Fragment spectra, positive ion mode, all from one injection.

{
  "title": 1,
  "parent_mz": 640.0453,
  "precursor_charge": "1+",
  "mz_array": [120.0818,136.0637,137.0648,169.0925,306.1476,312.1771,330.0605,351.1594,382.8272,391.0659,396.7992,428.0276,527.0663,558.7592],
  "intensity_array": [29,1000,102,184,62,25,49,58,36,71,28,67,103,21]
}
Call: Best ion formula, uncertain: C15H25N5O17P3+. This scan alone may not settle the call. Confidence 0.71. tR 10.6 min.
Structure candidates for C15H24N5O17P3 [M+H]+, most likely first: Nc1ncnc2c1ncn2C1OC(COP(=O)(O)OP(=O)(O)OCC(O)C(O)C(O)C=O)C(O)C1OP(=O)(O)O (0.20); ADP-ribose 1''-phosphate, Nc1ncnc2c1ncn2C1OC(COP(=O)(O)OP(=O)(O)OCC2OC(OP(=O)(O)O)C(O)C2O)C(O)C1O (0.04); Nc1ncnc2c1ncn2C1OC(COP(=O)(O)OP(=O)(O)OCC2OC(O)C(O)C2O)C(O)C1OP(=O)(O)O (0.03); ADP-ribose 2'-phosphate, Nc1ncnc2c1ncn2C1OC(COP(=O)(O)OP(=O)(O)OC2OC(CO)C(O)C2O)C(O)C1OP(=O)(O)O (0.03); other (0.70)
Peak assignments: 306.1476: C13H25NO5P+

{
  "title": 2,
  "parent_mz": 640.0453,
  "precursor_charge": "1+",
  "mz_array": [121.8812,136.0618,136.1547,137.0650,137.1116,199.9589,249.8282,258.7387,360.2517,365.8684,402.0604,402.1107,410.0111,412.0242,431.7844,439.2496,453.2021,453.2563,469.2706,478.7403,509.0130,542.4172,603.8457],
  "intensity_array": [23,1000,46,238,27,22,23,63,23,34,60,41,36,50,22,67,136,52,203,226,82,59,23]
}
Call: Best ion formula, uncertain: C15H25N5O17P3+. Confidence 0.68. tR 12.8 min.
Structure candidates for C15H24N5O17P3 [M+H]+, most likely first: ADP-ribose 1''-phosphate, Nc1ncnc2c1ncn2C1OC(COP(=O)(O)OP(=O)(O)OCC2OC(OP(=O)(O)O)C(O)C2O)C(O)C1O (0.17); ADP-ribose 2'-phosphate, Nc1ncnc2c1ncn2C1OC(COP(=O)(O)OP(=O)(O)OC2OC(CO)C(O)C2O)C(O)C1OP(=O)(O)O (0.06); Nc1ncnc2c1ncn2C1OC(COP(=O)(O)OP(=O)(O)OCC2OC(O)C(O)C2O)C(O)C1OP(=O)(O)O (0.04); other (0.73)

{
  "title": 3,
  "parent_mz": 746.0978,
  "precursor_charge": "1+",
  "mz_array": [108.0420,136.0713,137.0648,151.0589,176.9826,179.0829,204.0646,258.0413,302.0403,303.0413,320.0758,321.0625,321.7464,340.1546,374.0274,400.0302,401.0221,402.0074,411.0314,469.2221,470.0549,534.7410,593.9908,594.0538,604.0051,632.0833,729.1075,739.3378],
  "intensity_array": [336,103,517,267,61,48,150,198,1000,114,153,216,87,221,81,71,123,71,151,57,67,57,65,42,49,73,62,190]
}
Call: Best ion formula, uncertain: C21H31N7O17P3+. Confidence 0.66. tR 8.8 min.
Peak assignments: 136.0713: C3H10N3O3+; 340.1546: C14H23N5O3P+

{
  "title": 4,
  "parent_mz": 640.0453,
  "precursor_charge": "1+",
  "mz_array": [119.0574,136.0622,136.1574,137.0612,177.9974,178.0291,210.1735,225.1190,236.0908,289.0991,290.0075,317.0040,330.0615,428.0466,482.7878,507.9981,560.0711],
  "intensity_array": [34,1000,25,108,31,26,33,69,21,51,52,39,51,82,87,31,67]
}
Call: Ion C15H25N5O17P3+, likely [M+H]+ of C15H24N5O17P3; structure open. Class: Purine nucleotides. Confidence 0.74. tR 12.4 min.
Structure candidates for C15H24N5O17P3 [M+H]+, most likely first: ADP-ribose 2'-phosphate, Nc1ncnc2c1ncn2C1OC(COP(=O)(O)OP(=O)(O)OC2OC(CO)C(O)C2O)C(O)C1OP(=O)(O)O (0.07); ADP-ribose 1''-phosphate, Nc1ncnc2c1ncn2C1OC(COP(=O)(O)OP(=O)(O)OCC2OC(OP(=O)(O)O)C(O)C2O)C(O)C1O (0.05); other (0.88)
Peak assignments: 136.0622: C5H6N5+; 137.0612: C8H9O2+; 330.0615: C10H13N5O6P+

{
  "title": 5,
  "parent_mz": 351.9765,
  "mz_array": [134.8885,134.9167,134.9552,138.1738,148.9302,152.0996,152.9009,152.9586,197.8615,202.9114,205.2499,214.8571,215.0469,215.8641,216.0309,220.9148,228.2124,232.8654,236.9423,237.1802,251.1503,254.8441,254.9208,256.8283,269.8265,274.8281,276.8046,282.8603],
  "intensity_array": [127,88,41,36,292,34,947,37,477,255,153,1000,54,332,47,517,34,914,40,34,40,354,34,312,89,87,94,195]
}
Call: Likely inorganic or metal-containing ion. Confidence 0.80. tR 6.0 min.

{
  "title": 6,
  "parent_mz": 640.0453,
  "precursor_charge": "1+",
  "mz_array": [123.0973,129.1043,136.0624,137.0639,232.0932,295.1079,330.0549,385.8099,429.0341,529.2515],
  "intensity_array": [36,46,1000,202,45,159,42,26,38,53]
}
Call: Best ion formula, uncertain: C15H25N5O17P3+. This scan alone may not settle the call. Confidence 0.81. tR 9.4 min.
Structure candidates for C15H24N5O17P3 [M+H]+, most likely first: Nc1ncnc2c1ncn2C1OC(COP(=O)(O)OP(=O)(O)OCC(O)C(O)C(O)C=O)C(O)C1OP(=O)(O)O (0.13); ADP-ribose 1''-phosphate, Nc1ncnc2c1ncn2C1OC(COP(=O)(O)OP(=O)(O)OCC2OC(OP(=O)(O)O)C(O)C2O)C(O)C1O (0.06); Nc1ncnc2c1ncn2C1OC(COP(=O)(OCC(O)C(O)C(C=O)OP(=O)(O)O)OP(=O)(O)O)C(O)C1O (0.04); ADP-ribose 2'-phosphate, Nc1ncnc2c1ncn2C1OC(COP(=O)(O)OP(=O)(O)OC2OC(CO)C(O)C2O)C(O)C1OP(=O)(O)O (0.03); Nc1ncnc2c1ncn2C1OC(COP(=O)(OCC(O)C(O)C(O)C=O)OP(=O)(O)O)C(O)C1OP(=O)(O)O (0.03); other (0.71)
Peak assignments: 136.0624: C5H6N5+; 232.0932: C8H14N3O5+

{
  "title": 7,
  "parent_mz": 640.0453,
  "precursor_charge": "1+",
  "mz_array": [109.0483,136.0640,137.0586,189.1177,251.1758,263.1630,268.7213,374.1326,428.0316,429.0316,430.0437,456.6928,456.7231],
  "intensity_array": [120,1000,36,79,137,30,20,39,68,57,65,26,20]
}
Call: Ion C15H25N5O17P3+, likely [M+H]+ of C15H24N5O17P3; structure open. Class: Purine nucleotides. Confidence 0.77. tR 11.3 min.
Structure candidates for C15H24N5O17P3 [M+H]+, most likely first: Nc1ncnc2c1ncn2C1OC(COP(=O)(O)OP(=O)(O)OCC2OC(O)C(O)C2O)C(O)C1OP(=O)(O)O (0.04); Nc1ncnc2c1ncn2C1OC(COP(=O)(O)OP(=O)(O)OCC(O)C(O)C(O)C=O)C(O)C1OP(=O)(O)O (0.03); ADP-ribose 2'-phosphate, Nc1ncnc2c1ncn2C1OC(COP(=O)(O)OP(=O)(O)OC2OC(CO)C(O)C2O)C(O)C1OP(=O)(O)O (0.03); other (0.90)
Peak assignments: 251.1758: C14H23N2O2+

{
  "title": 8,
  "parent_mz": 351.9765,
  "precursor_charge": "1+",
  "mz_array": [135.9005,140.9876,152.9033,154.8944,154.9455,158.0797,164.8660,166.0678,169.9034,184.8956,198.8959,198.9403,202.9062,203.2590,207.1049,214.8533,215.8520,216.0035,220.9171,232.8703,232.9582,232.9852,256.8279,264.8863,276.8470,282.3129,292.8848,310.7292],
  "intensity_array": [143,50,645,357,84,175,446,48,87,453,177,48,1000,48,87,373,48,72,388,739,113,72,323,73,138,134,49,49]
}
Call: Likely inorganic or metal-containing ion. Confidence 0.65. tR 5.8 min.

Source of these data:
Acquired on: 6530 QTOF
This injection: run type: blank
Project: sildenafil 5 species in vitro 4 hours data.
Keywords: sildeanfil, meatoblism, 5 speicis
